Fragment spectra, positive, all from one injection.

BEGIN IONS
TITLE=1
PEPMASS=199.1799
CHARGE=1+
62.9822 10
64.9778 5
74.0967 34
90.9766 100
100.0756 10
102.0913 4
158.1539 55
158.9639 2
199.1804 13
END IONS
Tentative composition C11H23N2O+. Elutes at 156 s.

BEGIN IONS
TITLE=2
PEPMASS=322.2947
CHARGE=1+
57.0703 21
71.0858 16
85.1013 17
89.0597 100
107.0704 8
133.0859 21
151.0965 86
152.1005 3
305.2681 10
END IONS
[M+NH4]+ of C17H36O4; probably 2-[2-(2-undecoxyethoxy)ethoxy]ethanol, CCCCCCCCCCCOCCOCCOCCO or a near isomer. Class: Organooxygen compounds. Elutes at 157 s.
Chance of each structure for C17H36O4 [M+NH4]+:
  2-[2-(2-undecoxyethoxy)ethoxy]ethanol, CCCCCCCCCCCOCCOCCOCCO, p=0.72
  not listed, p=0.28

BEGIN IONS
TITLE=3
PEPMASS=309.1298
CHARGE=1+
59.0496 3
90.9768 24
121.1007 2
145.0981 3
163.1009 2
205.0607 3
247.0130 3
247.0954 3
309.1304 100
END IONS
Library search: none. No confident formula. Elutes at 158 s.

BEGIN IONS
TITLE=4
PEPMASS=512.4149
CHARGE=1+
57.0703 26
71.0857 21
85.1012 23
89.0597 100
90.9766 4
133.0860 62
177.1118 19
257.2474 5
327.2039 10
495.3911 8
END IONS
[M+NH4]+ of C26H54O8; a weak lead is Dodecylheptaglycol, CCCCCCCCCCCCOCCOCCOCCOCCOCCOCCOCCO or something close to it. Elutes at 160 s.
Chance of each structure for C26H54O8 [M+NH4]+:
  Dodecylheptaglycol, CCCCCCCCCCCCOCCOCCOCCOCCOCCOCCOCCO, p=0.33
  not listed, p=0.67

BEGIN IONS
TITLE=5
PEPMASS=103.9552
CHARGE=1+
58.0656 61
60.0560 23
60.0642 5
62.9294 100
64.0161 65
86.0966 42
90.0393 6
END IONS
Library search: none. No confident formula. Elutes at 160 s.

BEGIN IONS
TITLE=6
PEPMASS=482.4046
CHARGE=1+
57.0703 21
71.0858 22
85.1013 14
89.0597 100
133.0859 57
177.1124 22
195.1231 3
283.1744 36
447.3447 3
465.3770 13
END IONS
Ion C25H56NO7+, likely [M+NH4]+ of C25H52O7; structure open. Elutes at 162 s.
Chance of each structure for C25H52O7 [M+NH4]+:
  CCCCCCCCCCCCCOCCOCCOCCOCCOCCOCCO, p=0.28
  CCCCCCCCCCCC(C)OCCOCCOCCOCCOCCOCCO (in silico), p=0.06
  not listed, p=0.66

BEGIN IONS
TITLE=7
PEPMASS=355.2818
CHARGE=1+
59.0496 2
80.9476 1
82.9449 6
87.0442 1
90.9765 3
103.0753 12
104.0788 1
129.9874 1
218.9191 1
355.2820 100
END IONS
Ion C19H40NaO4+, likely [M+Na]+ of C19H40O4; structure open. Class: Organooxygen compounds. Another ion of the same compound would help confirm this. Elutes at 162 s.

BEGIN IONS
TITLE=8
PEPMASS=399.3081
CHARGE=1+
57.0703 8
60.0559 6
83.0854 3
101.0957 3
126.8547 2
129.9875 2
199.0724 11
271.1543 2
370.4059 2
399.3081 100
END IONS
Composition C21H44NaO5+; not identified further. Another ion of the same compound would help confirm this. Elutes at 163 s.

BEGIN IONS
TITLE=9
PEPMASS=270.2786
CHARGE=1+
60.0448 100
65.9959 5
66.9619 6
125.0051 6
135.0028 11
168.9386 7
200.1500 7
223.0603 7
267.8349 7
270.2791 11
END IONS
Tentative composition C17H36NO+. Elutes at 164 s.

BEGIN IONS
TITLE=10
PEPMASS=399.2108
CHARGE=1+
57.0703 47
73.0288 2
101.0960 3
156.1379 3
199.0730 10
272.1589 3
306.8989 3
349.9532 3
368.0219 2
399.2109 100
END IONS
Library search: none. No confident formula. Elutes at 165 s.

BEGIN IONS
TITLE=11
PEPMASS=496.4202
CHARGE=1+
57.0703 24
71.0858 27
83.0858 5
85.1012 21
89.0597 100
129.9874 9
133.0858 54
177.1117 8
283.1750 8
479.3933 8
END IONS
[M+NH4]+ of C26H54O7; a weak lead is 3,6,9,12,15,18-Hexaoxadotriacontan-1-ol, CCCCCCCCCCCCCCOCCOCCOCCOCCOCCOCCO or something close to it. Elutes at 167 s.
Chance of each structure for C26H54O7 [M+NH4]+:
  3,6,9,12,15,18-Hexaoxadotriacontan-1-ol, CCCCCCCCCCCCCCOCCOCCOCCOCCOCCOCCO, p=0.59
  not listed, p=0.41

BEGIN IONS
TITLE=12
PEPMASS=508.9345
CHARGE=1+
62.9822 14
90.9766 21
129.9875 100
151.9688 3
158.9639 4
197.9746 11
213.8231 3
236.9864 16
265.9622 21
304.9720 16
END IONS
Likely inorganic or metal-containing ion. Elutes at 172 s.

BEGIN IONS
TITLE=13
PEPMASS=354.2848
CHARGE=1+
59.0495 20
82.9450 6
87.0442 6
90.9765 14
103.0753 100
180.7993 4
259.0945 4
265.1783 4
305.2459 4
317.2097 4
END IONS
Ion C17H40NO6+, likely [M+NH4]+ of C17H36O6; structure open. Elutes at 177 s.
Chance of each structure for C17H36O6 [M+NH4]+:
  CCCCOCCOCCOCOCCOCCOCCCC, p=0.35
  not listed, p=0.65

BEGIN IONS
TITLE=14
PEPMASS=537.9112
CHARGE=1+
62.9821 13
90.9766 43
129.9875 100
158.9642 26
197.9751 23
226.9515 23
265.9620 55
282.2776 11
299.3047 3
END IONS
Likely inorganic or metal-containing ion. Elutes at 179 s.

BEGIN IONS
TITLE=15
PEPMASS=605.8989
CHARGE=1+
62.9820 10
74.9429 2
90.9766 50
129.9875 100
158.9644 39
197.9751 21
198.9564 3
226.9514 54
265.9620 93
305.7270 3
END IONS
Likely inorganic or metal-containing ion. Elutes at 185 s.

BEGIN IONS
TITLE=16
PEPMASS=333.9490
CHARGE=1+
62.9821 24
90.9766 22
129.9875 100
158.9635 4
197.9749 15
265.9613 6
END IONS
Likely inorganic or metal-containing ion. Elutes at 188 s.

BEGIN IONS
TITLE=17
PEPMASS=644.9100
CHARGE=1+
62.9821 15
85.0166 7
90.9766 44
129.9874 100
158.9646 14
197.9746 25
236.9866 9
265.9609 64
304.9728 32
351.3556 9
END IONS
Likely inorganic or metal-containing ion. Elutes at 189 s.

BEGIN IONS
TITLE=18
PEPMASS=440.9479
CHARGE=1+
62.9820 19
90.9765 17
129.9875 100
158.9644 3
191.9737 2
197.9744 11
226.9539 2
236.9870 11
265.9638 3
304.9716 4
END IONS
Likely inorganic or metal-containing ion. Elutes at 201 s.

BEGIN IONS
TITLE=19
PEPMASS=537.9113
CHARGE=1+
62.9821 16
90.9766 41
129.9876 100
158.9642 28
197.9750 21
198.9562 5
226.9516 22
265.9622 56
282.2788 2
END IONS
Likely inorganic or metal-containing ion. Elutes at 209 s.

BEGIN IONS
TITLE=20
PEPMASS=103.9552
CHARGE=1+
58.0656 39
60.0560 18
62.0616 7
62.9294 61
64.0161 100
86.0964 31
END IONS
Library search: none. No confident formula. Elutes at 217 s.

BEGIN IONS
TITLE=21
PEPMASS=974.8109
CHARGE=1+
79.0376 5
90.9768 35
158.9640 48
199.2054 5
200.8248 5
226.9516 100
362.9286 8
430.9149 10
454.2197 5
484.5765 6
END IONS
Reads as salt cluster ion (C14H10O24F6Na13+). Elutes at 220 s.

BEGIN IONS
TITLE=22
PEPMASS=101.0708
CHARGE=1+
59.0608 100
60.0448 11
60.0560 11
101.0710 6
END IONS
Ion C4H9N2O+, likely [M+H]+ of C4H8N2O; structure open. Elutes at 224 s.
Chance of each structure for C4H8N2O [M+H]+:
  N-(1-aminoethylidene)acetamide, CC(=O)N=C(C)N, p=0.06
  N'-ethenylacetohydrazide, C=CNNC(C)=O, p=0.05
  not listed, p=0.89

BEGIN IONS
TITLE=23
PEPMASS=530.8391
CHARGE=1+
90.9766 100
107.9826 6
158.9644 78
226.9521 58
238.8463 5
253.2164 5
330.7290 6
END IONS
Reads as salt cluster ion (C5H9O12Cl2Na7K+). Elutes at 233 s.

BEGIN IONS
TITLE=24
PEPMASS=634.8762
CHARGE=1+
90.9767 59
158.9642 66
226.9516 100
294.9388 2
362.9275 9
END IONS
Likely inorganic or metal-containing ion. Elutes at 250 s.

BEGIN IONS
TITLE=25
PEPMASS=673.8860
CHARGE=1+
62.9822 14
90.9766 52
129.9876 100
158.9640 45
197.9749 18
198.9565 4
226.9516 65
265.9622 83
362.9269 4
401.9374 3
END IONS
Likely inorganic or metal-containing ion. Elutes at 251 s.

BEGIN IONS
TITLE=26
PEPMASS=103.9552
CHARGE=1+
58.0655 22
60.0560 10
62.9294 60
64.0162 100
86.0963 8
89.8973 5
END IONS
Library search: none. No confident formula. Elutes at 255 s.

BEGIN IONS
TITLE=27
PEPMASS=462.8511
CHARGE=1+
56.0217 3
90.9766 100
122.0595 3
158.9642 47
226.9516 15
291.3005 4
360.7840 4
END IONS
Reads as salt cluster ion (C4H8O10Cl2Na6K+). Elutes at 255 s.

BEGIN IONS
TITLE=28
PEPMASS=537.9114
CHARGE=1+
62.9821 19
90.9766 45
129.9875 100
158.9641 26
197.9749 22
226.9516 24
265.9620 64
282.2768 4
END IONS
Likely inorganic or metal-containing ion. Elutes at 258 s.

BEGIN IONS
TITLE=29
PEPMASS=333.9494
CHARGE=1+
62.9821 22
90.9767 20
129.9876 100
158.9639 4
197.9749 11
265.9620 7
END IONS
Likely inorganic or metal-containing ion. Elutes at 266 s.

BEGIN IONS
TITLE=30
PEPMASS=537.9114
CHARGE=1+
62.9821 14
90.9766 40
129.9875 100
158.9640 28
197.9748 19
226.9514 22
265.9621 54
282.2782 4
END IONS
Likely inorganic or metal-containing ion. Elutes at 279 s.

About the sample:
MS platform: Q Exactive
Run type: blank
Method: C18 RP UHPLC positive, Q Exactive
Title: Neurogerm Core buffer-stored samples.
